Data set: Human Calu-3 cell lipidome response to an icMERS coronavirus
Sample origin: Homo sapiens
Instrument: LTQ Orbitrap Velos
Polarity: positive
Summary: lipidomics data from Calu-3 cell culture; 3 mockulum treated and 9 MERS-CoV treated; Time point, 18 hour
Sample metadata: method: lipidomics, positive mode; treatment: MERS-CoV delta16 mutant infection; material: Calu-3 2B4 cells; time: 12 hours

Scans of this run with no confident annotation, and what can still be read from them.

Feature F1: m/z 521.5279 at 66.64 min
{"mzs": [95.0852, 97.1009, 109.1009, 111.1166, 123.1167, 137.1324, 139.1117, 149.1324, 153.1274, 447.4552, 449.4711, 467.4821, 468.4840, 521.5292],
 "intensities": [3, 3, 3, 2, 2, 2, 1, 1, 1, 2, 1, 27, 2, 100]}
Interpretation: Best ion formula, uncertain: C35H69O2+. Another ion of the same compound would help confirm this.

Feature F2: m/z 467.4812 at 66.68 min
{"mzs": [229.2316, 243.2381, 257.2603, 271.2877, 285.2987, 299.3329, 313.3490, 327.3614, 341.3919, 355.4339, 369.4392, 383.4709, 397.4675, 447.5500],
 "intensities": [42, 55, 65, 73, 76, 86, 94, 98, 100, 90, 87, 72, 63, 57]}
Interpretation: Best ion formula, uncertain: C31H63O2+. A better scan would help confirm this. Much of the strong signal is not assigned to this ion.

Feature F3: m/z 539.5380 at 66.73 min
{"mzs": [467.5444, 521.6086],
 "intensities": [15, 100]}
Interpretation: Best ion formula, uncertain: C35H71O3+. Another ion of the same compound would help confirm this. Much of the strong signal is not assigned to this ion.

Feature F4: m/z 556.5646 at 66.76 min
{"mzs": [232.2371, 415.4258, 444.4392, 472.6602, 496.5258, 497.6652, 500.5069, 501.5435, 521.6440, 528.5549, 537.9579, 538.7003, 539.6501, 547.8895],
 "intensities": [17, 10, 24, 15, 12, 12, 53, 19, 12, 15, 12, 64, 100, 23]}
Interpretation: Best ion formula, uncertain: C35H74NO3+. A better scan would help confirm this.

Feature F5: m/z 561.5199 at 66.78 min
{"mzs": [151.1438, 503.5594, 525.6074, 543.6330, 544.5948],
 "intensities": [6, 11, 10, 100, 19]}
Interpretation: Likely inorganic or metal-containing ion.

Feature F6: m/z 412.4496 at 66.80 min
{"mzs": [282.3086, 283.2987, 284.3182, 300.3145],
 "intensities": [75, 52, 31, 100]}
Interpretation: Best ion formula, uncertain: C27H58NO+. A better scan would help confirm this. Much of the strong signal is not assigned to this ion.

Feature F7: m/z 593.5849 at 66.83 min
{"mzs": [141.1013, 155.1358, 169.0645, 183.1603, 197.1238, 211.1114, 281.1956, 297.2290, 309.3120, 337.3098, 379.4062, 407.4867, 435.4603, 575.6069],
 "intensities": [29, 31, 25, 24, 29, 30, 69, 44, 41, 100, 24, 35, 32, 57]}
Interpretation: Best ion formula, uncertain: C39H77O3+.

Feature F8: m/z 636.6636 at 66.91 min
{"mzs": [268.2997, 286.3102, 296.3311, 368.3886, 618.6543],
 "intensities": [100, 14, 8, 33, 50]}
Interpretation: Tentatively N-[(2S,3R)-3-hydroxyoctadecan-2-yl]tetracosanamide, CCCCCCCCCCCCCCCCCCCCCCCC(=O)NC(C)C(O)CCCCCCCCCCCCCCC or a related isomer (C42H85NO2, [M+H]+).
Possible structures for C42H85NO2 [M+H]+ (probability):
N-[(2S,3R)-3-hydroxyoctadecan-2-yl]tetracosanamide, CCCCCCCCCCCCCCCCCCCCCCCC(=O)NC(C)C(O)CCCCCCCCCCCCCCC, p=0.53
N-(1-hydroxyoctadecan-2-yl)tetracosanamide, CCCCCCCCCCCCCCCCCCCCCCCC(=O)NC(CO)CCCCCCCCCCCCCCCC, p=0.05
none of these, p=0.42

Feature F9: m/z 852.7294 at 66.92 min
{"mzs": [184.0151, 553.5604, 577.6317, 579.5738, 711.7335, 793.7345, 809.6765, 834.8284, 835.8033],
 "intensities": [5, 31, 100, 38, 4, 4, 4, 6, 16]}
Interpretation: Best ion formula, uncertain: C51H98NO8+. A better scan would help confirm this.

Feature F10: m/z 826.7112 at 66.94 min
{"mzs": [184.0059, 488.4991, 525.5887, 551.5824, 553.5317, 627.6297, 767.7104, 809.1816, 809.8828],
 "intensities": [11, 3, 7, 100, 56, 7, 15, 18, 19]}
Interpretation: Ion formula C49H96NO8+; adduct and structure open. A better scan would help confirm this.

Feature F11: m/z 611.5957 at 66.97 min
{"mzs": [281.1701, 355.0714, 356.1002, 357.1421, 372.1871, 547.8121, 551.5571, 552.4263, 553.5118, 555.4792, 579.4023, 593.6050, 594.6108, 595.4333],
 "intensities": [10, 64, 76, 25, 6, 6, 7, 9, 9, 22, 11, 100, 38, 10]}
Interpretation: Best ion formula, uncertain: C39H79O4+. A better scan would help confirm this.

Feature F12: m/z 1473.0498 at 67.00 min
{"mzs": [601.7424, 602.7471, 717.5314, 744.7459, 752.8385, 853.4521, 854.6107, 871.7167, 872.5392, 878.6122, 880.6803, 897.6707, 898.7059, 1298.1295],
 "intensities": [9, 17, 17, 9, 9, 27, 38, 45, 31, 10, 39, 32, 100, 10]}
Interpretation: Best ion formula, uncertain: C81H152NO17P2+. Much of the strong signal is not assigned to this ion.

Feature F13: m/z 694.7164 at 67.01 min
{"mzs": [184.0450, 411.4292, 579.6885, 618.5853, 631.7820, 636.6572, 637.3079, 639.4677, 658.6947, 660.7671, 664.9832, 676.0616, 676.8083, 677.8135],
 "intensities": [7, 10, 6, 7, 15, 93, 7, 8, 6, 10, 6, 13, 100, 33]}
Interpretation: Likely inorganic or metal-containing ion.

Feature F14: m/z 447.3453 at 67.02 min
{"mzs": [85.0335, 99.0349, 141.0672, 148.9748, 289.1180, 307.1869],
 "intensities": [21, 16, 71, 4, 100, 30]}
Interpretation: Best ion formula, uncertain: C28H47O4+. A better scan would help confirm this. Much of the strong signal is not assigned to this ion.

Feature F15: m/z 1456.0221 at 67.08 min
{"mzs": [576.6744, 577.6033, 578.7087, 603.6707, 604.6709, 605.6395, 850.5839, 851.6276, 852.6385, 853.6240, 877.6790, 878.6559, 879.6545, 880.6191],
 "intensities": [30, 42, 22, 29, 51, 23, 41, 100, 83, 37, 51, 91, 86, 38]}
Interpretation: Best ion formula, uncertain: C81H149O17P2+. Another ion of the same compound would help confirm this. Much of the strong signal is not assigned to this ion.

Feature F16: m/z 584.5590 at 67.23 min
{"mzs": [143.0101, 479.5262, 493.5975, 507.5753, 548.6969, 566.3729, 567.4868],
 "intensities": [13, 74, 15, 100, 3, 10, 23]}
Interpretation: Best ion formula, uncertain: C36H74NO4+.

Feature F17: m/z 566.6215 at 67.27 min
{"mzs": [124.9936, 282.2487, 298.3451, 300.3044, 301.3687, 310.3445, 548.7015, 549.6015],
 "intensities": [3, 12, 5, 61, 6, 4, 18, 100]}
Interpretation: Best ion formula, uncertain: C38H80NO+. A better scan would help confirm this.

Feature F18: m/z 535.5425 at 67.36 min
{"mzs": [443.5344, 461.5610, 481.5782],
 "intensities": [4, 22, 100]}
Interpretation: Likely inorganic or metal-containing ion. A better scan would help confirm this.

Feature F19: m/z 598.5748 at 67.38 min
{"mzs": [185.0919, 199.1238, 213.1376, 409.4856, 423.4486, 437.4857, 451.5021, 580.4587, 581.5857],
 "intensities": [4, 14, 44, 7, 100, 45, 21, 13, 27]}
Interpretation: Best ion formula, uncertain: C37H76NO4+. A better scan would help confirm this. Much of the strong signal is not assigned to this ion.

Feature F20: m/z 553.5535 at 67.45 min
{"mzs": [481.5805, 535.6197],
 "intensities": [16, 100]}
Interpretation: Likely inorganic or metal-containing ion. A better scan would help confirm this.

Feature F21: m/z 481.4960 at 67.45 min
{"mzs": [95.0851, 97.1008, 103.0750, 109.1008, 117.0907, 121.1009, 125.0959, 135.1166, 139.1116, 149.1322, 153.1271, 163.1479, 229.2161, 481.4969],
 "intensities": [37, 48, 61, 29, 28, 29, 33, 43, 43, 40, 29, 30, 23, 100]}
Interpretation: Fragments: 103.0750 C5H11O2+, 97.1008 C7H13+. Tentatively Methyl hentriacontanoate, CCCCCCCCCCCCCCCCCCCCCCCCCCCCCCC(=O)OC or a related isomer (C32H64O2, [M+H]+). Class: Fatty Acyls.
Possible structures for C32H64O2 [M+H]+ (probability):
Methyl hentriacontanoate, CCCCCCCCCCCCCCCCCCCCCCCCCCCCCCC(=O)OC, p=0.21
ethyl triacontanoate, CCCCCCCCCCCCCCCCCCCCCCCCCCCCCC(=O)OCC, p=0.05
hexyl hexacosanoate, CCCCCCCCCCCCCCCCCCCCCCCCCC(=O)OCCCCCC, p=0.04
none of these, p=0.70

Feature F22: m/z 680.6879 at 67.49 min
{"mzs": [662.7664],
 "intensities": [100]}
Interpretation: Ion formula C44H90NO3+; adduct and structure open. A better scan would help confirm this. Much of the strong signal is not assigned to this ion.

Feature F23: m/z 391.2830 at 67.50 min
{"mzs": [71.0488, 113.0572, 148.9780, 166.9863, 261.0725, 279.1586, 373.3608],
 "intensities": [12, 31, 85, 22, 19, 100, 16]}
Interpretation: Main product ions: 279.1586 C16H23O4+, 71.0488 C4H7O+. C24H39O4+; most likely C24H38O4 as [M+H]+. No structure assigned. Much of the strong signal is not assigned to this ion.

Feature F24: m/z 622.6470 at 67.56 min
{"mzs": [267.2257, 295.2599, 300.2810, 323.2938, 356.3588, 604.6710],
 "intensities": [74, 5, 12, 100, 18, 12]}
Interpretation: Best ion formula, uncertain: C41H84NO2+.

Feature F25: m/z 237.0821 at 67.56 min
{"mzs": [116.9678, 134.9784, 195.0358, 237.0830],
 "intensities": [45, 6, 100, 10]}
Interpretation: Reads as calcium adduct ion (CaC8H21O3S+).

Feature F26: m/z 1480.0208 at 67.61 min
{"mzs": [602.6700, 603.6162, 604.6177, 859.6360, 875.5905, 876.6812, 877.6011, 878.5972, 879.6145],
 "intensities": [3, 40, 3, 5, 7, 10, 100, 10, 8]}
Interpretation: Best ion formula, uncertain: C81H150NaO17P2+. A better scan would help confirm this. Much of the strong signal is not assigned to this ion.

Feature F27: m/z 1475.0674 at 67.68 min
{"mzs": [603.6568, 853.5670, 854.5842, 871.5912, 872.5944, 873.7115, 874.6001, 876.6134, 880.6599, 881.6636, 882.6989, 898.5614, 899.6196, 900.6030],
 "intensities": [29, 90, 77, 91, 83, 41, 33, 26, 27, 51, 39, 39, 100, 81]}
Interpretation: Best ion formula, uncertain: C81H154NO17P2+. A better scan would help confirm this. Much of the strong signal is not assigned to this ion.

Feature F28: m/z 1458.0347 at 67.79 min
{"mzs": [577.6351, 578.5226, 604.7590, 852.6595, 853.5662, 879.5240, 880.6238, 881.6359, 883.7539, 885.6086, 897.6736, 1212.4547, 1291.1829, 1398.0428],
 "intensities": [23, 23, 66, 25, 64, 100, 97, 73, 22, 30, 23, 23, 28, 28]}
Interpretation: Best ion formula, uncertain: C81H151O17P2+. Another ion of the same compound would help confirm this. Much of the strong signal is not assigned to this ion.

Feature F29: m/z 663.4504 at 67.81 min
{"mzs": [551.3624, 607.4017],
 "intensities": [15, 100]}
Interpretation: Ion formula C42H64O4P+; adduct and structure open. A better scan would help confirm this.
